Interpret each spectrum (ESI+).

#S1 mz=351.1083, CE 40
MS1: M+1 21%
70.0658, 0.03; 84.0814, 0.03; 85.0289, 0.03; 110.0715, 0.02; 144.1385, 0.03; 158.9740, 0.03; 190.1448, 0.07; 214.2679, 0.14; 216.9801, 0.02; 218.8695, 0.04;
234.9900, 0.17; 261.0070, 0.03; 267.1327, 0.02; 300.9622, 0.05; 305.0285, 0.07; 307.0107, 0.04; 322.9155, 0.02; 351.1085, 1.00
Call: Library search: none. No formula scored well. Fragments with one fitting formula: 110.0715 C5H8N3+, 85.0289 C4H5O2+, 84.0814 C5H10N+, 70.0658 C4H8N+. Commonly read as 84.0814 (lysine or pipecolate immonium), 70.0658 (proline immonium), though other structures fit. Eluted at 4.9 min.

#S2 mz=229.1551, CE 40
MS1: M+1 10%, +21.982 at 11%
58.0660, 0.02 C3H8N+; 60.0816, 0.03 C3H10N+; 70.0658, 0.15 C4H8N+; 71.0495, 0.01 C4H7O+; 72.0811, 0.01 C4H10N+; 84.9599, 0.01; 99.0438, 0.01 C5H7O2+; 114.0550, 0.02 C5H8NO2+; 114.1021, 0.02; 124.0759, 0.02 C7H10NO+;
142.0863, 0.23 C7H12NO2+ (loss of C4H9NO); 170.0818, 0.01 C8H12NO3+ (loss of C3H9N); 170.1170, 0.01; 201.0177, 0.01; 215.0333, 0.03; 229.1543, 1.00 C11H21N2O3+ precursor
Call: Tentatively Tmap, CC(C(=O)N1CCCC1C(=O)[O-])[N+](C)(C)C (C11H21N2O3, [M]+). Eluted at 4.9 min.
Candidates for C11H20N2O3 [M]+, with the chance of each: 68% Tmap, CC(C(=O)N1CCCC1C(=O)[O-])[N+](C)(C)C | 32% not listed

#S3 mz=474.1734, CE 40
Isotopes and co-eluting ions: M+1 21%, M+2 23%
132.0445, 0.19 C8H6NO+; 134.0605, 0.04 C8H8NO+; 151.0618, 0.08 C6H7N4O+; 213.9320, 0.08; 259.1198, 0.09 C13H15N4O2+; 284.1140, 0.09; 302.1266, 0.12 C14H16N5O3+; 345.1306, 1.00 C15H17N6O4+; 346.1323, 0.04; 474.1725, 0.19 C20H24N7O7+ precursor
Call: Likely Folinic acid, Nc1nc(=O)c2c([nH]1)NCC(CNc1ccc(C(=O)NC(CCC(=O)O)C(=O)O)cc1)N2C=O (C20H23N7O7, [M+H]+). Eluted at 4.8 min.
Candidates for C20H23N7O7 [M+H]+, with the chance of each: 71% Folinic acid, Nc1nc(=O)c2c([nH]1)NCC(CNc1ccc(C(=O)NC(CCC(=O)O)C(=O)O)cc1)N2C=O | 29% not listed

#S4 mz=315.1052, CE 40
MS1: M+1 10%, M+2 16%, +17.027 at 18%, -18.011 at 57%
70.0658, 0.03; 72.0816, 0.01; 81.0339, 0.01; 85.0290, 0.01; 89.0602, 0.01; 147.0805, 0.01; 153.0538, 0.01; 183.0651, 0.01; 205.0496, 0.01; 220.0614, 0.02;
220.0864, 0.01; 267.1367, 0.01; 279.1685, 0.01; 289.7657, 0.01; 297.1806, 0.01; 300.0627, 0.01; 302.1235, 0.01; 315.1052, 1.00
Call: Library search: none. No formula scored well. Neutral losses: C6H10O5 to 153.0538. Fragments with one fitting formula: 89.0602 C4H9O2+, 85.0290 C4H5O2+, 81.0339 C5H5O+, 72.0816 C4H10N+, 70.0658 C4H8N+. Commonly read as 89.0602 (polyethylene glycol unit), 70.0658 (proline immonium), though other structures fit. Eluted at 4.9 min.

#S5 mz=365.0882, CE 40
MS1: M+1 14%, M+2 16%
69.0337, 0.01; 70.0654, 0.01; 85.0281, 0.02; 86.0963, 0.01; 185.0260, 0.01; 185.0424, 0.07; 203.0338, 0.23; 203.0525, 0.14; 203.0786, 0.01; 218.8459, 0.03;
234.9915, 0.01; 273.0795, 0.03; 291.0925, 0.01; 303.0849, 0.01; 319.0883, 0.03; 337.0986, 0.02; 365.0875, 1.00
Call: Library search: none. No formula scored well. Fragments with one fitting formula: 85.0281 C4H5O2+, 70.0654 C4H8N+. Eluted at 4.9 min.

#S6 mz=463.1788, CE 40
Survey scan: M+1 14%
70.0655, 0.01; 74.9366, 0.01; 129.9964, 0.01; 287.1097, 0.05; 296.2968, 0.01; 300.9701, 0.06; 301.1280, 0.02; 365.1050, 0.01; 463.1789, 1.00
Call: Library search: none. No formula scored well. Neutral losses: C6H10O5 to 301.1280. Fragments with one fitting formula: 70.0655 C4H8N+. Commonly read as 70.0655 (proline immonium), though other structures fit. Eluted at 4.8 min.

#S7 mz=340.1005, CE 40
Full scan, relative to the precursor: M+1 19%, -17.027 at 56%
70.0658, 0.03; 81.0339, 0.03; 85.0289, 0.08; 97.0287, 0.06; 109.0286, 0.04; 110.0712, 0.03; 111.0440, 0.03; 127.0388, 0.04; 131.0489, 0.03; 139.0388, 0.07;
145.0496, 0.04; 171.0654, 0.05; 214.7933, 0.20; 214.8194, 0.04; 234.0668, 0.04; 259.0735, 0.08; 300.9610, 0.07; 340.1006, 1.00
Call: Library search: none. No formula scored well. Fragments with one fitting formula: 110.0712 C5H8N3+, 109.0286 C6H5O2+, 97.0287 C5H5O2+, 85.0289 C4H5O2+, 81.0339 C5H5O+, 70.0658 C4H8N+. Commonly read as 110.0712 (histidine immonium), 70.0658 (proline immonium), though other structures fit. Eluted at 4.8 min.

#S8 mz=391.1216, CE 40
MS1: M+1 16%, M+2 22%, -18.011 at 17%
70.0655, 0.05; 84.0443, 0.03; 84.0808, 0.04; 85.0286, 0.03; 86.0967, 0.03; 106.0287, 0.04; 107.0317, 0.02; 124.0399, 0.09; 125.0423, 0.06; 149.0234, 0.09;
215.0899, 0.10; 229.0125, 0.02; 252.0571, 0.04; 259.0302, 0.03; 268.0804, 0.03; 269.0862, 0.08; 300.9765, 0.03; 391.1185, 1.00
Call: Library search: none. No formula scored well. Neutral losses: C6H8O6 to 215.0899. Fragments with one fitting formula: 124.0399 C6H6NO2+, 86.0967 C5H12N+, 85.0286 C4H5O2+, 84.0808 C5H10N+, 84.0443 C4H6NO+, 70.0655 C4H8N+. Commonly read as 86.0967 (leucine or isoleucine immonium), 84.0808 (lysine or pipecolate immonium), 84.0443 (glutamate or glutamine fragment), though other structures fit. Eluted at 4.9 min.

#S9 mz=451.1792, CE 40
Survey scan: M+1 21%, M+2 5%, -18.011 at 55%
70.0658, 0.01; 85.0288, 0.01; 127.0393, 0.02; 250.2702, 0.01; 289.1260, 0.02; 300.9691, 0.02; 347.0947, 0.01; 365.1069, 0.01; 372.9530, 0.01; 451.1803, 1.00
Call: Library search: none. No formula scored well. Neutral losses: C6H10O5 to 289.1260. Fragments with one fitting formula: 127.0393 C6H7O3+, 85.0288 C4H5O2+, 70.0658 C4H8N+. Commonly read as 70.0658 (proline immonium), though other structures fit. Eluted at 4.9 min.

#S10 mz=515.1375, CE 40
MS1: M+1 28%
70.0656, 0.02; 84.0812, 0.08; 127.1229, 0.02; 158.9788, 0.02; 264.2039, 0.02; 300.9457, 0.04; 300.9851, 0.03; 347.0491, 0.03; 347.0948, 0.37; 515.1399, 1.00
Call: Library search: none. No formula scored well. Fragments with one fitting formula: 127.1229 C7H15N2+, 84.0812 C5H10N+. Commonly read as 84.0812 (lysine or pipecolate immonium), though other structures fit. Eluted at 4.9 min.

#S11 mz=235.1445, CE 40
58.0660, 0.04 C3H8N+; 72.0814, 0.50 C4H10N+; 84.9602, 0.08; 86.0969, 1.00 C5H12N+; 88.0762, 0.07 C4H10NO+; 146.0603, 0.08 C9H8NO+ (loss of C4H11NO); 147.0447, 0.06 C9H7O2+ (loss of C4H12N2); 160.0761, 0.16 C10H10NO+ (loss of C3H9NO); 174.9018, 0.04; 192.9107, 0.05;
218.1174, 0.09 C13H16NO2+ (loss of NH3); 220.9065, 0.09; 235.1446, 0.89 C13H19N2O2+ precursor
Call: Tentatively CC(O)CNCCc1c[nH]c2ccc(O)cc12 or a related isomer (C13H18N2O2, [M+H]+). This scan alone may not settle the call. The spectrum may be mixed. Eluted at 4.9 min.
Candidates for C13H18N2O2 [M+H]+, with the chance of each: 9% CC(O)CNCCc1c[nH]c2ccc(O)cc12 | 9% CC(CO)NCCc1c[nH]c2ccc(O)cc12 | 82% not listed

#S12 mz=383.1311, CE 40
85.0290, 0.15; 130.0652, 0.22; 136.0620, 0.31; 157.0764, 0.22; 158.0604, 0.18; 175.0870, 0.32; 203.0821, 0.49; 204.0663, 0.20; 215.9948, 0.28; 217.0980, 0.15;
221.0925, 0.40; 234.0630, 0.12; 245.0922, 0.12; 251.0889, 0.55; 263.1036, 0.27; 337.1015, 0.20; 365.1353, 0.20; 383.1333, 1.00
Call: Likely calcium adduct ion: CaC16H27N2O4S+. The spectrum may be mixed. Eluted at 4.8 min.

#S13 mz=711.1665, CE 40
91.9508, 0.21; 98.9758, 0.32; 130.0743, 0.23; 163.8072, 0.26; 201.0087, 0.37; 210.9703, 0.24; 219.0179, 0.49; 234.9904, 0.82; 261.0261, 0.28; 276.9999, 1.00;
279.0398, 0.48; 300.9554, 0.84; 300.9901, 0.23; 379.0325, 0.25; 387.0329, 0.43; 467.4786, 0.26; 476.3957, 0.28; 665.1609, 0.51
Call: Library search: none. Formula candidates: C25H37N4O16P2+ (82% of fragment height). Neutral losses: CH2O2 to 665.1609. The spectrum may be mixed. Eluted at 4.8 min.

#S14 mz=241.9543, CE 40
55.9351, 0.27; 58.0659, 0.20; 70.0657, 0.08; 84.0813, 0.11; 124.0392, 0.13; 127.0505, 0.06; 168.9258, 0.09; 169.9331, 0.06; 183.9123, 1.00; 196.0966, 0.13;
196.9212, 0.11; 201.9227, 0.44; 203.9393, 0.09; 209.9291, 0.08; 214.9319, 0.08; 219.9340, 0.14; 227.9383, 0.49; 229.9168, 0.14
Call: Likely inorganic or metal-containing ion. The spectrum may be mixed. Eluted at 4.9 min.

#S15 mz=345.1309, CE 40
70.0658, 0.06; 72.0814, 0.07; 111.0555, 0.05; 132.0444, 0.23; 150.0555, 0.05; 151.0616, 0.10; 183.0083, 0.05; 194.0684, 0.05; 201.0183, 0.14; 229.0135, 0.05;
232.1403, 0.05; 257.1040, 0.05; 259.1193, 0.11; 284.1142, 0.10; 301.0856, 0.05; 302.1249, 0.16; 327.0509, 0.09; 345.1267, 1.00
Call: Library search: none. Formula candidates: C15H17N6O4+ (82% of fragment height). Neutral losses: HNCO to 302.1249. Fragments with one fitting formula: 111.0555 C5H7N2O+, 72.0814 C4H10N+, 70.0658 C4H8N+. Commonly read as 70.0658 (proline immonium), though other structures fit. The spectrum may be mixed. Eluted at 4.9 min.

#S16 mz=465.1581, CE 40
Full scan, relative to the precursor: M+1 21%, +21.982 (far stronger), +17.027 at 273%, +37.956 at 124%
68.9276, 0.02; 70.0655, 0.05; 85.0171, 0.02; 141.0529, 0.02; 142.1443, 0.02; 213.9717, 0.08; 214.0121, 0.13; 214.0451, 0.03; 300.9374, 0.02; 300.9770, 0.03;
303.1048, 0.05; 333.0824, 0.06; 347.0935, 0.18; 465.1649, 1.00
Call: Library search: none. No formula scored well. Neutral losses: C6H10O5 to 303.1048, C12H20O10 to 141.0529. Fragments with one fitting formula: 70.0655 C4H8N+. Commonly read as 70.0655 (proline immonium), though other structures fit. Eluted at 4.8 min.

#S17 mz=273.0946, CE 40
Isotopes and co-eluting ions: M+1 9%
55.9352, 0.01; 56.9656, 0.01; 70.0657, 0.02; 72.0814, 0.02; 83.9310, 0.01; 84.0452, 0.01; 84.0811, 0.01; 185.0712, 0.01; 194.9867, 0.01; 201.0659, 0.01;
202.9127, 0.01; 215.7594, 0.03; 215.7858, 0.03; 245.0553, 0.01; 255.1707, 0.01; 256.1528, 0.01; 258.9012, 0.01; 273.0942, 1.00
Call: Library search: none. No formula scored well. Fragments with one fitting formula: 84.0811 C5H10N+, 72.0814 C4H10N+, 70.0657 C4H8N+. Commonly read as 84.0811 (lysine or pipecolate immonium), 70.0657 (proline immonium), though other structures fit. Eluted at 4.9 min.

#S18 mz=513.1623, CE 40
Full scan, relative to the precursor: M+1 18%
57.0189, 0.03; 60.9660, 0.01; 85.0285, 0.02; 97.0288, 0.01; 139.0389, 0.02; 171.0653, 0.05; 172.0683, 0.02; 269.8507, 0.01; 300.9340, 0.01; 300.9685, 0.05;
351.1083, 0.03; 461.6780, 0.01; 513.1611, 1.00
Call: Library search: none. No formula scored well. Fragments with one fitting formula: 97.0288 C5H5O2+, 85.0285 C4H5O2+. Eluted at 4.8 min.

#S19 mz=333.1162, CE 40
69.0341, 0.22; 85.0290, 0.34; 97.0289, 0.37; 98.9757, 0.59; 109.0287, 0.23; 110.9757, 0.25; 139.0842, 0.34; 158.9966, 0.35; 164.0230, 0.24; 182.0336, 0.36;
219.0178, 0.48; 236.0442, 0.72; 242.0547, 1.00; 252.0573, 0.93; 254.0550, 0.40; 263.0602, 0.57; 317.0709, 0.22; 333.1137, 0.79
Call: Composition C12H22NaO9+; not identified further. This scan alone may not settle the call. The spectrum may be mixed. Eluted at 4.9 min.

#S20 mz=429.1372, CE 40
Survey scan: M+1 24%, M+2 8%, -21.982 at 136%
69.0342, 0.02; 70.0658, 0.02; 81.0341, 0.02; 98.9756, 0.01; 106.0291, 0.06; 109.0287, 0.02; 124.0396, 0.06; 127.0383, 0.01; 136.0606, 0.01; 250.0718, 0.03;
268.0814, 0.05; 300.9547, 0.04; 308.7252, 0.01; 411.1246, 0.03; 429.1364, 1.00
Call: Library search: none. Formula candidates: C18H22N4NaO7+ (74% of fragment height). Fragments with one fitting formula: 124.0396 C6H6NO2+, 109.0287 C6H5O2+, 81.0341 C5H5O+, 70.0658 C4H8N+, 69.0342 C4H5O+. Commonly read as 70.0658 (proline immonium), though other structures fit. Eluted at 4.9 min.

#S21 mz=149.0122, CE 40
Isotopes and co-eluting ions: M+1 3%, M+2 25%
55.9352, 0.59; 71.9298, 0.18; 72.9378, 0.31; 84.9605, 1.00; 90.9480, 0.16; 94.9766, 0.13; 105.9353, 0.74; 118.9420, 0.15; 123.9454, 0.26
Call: Likely inorganic or metal-containing ion. Eluted at 4.8 min.

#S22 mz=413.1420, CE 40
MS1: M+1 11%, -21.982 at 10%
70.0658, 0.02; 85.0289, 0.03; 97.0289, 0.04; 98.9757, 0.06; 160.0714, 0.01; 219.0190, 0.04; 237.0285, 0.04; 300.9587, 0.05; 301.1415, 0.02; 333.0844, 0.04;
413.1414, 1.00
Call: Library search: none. No formula scored well. Fragments with one fitting formula: 97.0289 C5H5O2+, 85.0289 C4H5O2+, 70.0658 C4H8N+. Commonly read as 70.0658 (proline immonium), though other structures fit. Eluted at 4.8 min.

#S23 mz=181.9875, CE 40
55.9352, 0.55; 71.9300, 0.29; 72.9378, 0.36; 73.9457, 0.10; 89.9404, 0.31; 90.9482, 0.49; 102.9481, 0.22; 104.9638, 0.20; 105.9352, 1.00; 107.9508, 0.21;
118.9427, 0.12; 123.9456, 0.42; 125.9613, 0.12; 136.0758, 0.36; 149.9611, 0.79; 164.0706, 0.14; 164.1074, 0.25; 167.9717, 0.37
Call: Likely inorganic or metal-containing ion. The spectrum may be mixed. Eluted at 4.9 min.

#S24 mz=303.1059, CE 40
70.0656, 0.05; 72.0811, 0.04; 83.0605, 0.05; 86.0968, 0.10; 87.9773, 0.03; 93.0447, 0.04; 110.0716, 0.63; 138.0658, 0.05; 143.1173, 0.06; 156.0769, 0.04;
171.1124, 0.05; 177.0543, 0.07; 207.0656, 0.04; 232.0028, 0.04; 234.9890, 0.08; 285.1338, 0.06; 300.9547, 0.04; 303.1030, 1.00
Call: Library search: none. No formula scored well. Fragments with one fitting formula: 156.0769 C6H10N3O2+, 110.0716 C5H8N3+, 93.0447 C5H5N2+, 86.0968 C5H12N+, 83.0605 C4H7N2+, 72.0811 C4H10N+, 70.0656 C4H8N+. Commonly read as 110.0716 (histidine immonium), 86.0968 (leucine or isoleucine immonium), though other structures fit. The spectrum may be mixed. Eluted at 4.8 min.

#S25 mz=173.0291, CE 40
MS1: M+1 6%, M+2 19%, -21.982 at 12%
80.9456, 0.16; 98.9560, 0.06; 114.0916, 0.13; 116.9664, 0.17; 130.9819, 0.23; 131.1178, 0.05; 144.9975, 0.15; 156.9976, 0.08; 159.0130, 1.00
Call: Likely magnesium adduct ion: MgC4H6N4ONa+. Eluted at 4.9 min.

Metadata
Organism: Triticum aestivum
Instrument: Thermo Q Exactive HF-X Orbitrap
Sample: extract: 80% methanol; strain: Zhoumai 22; method: positive polarity, C18; material: grain; cultivar: ZM22; chromatography: Reversed phase; Thermo Hypersil GOLD C18 (100 x 2.1mm, 1.9um)
Title: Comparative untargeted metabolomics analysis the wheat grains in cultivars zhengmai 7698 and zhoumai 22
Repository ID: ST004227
